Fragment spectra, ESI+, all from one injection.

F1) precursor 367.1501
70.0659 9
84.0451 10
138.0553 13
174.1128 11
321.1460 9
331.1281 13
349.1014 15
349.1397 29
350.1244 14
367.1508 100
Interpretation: C17H23N2O7+; most likely C17H22N2O7 as [M+H]+. No structure assigned. Retention time: 188 s.
Fragment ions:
367.1508 C17H23N2O7+ precursor
350.1244 C17H20NO7+ (NH3 lost)
349.1397 C17H21N2O6+ (H2O lost)
321.1460 C16H21N2O5+ (CH2O2 lost)
174.1128 C8H16NO3+
138.0553 C7H8NO2+
84.0451 C4H6NO+
70.0659 C4H8N+

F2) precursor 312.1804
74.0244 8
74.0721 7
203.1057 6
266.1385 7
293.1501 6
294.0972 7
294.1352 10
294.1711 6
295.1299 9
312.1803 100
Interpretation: Ion formula C16H26NO5+; adduct and structure open. Another ion of the same compound would help confirm this. Retention time: 188 s.
Fragment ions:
312.1803 C16H26NO5+ precursor
294.1711 C16H24NO4+ (H2O lost)
266.1385 C14H20NO4+ (C2H6O lost)
74.0244 C2H4NO2+

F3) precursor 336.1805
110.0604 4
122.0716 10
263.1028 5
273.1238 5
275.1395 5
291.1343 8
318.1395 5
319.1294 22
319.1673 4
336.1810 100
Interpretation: Best ion formula, uncertain: C18H26NO5+. This scan alone may not settle the call. Retention time: 188 s.

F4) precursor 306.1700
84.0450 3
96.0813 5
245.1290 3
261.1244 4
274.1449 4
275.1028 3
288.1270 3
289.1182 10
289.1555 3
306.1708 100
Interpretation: Best ion formula, uncertain: C17H24NO4+. This scan alone may not settle the call. Retention time: 189 s.
Fragment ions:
306.1708 C17H24NO4+ precursor
274.1449 C16H20NO3+ (CH4O lost)
96.0813 C6H10N+
84.0450 C4H6NO+

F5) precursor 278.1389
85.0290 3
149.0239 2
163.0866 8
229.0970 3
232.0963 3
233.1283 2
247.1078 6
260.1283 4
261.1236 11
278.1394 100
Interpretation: C15H20NO4+; most likely C15H19NO4 as [M+H]+. No structure assigned. Retention time: 189 s.

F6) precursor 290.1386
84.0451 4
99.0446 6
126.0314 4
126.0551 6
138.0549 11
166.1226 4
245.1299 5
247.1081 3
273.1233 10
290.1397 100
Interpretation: Best ion formula, uncertain: C16H20NO4+. Retention time: 189 s.
Fragment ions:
290.1397 C16H20NO4+ precursor
166.1226 C10H16NO+
138.0549 C7H8NO2+
126.0551 C6H8NO2+
126.0314 C6H6O3+•
99.0446 C5H7O2+
84.0451 C4H6NO+

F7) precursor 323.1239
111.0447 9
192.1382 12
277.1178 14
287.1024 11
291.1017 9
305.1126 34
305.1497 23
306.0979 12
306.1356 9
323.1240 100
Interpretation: Best ion formula, uncertain: C15H19N2O6+. Retention time: 190 s.
Fragment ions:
323.1240 C15H19N2O6+ precursor
306.0979 C15H16NO6+ (NH3 lost)
287.1024 C15H15N2O4+ (2 H2O lost)
192.1382 C12H18NO+
111.0447 C6H7O2+

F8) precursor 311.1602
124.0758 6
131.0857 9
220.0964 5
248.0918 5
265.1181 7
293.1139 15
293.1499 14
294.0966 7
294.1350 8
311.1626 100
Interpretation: Best ion formula, uncertain: C15H23N2O5+. Retention time: 190 s.
Fragment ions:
311.1626 C15H23N2O5+ precursor
294.1350 C15H20NO5+ (NH3 lost)
293.1499 C15H21N2O4+ (H2O lost)
265.1181 C13H17N2O4+ (C2H6O lost)
248.0918 C13H14NO4+ (C2H9NO lost)
131.0857 C10H11+
124.0758 C7H10NO+

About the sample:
Source given for the study: environmental samples
This injection: extract: PPL solid-phase extraction; material: algae extract 15% in marine DOM; method: laboratory 12
Project: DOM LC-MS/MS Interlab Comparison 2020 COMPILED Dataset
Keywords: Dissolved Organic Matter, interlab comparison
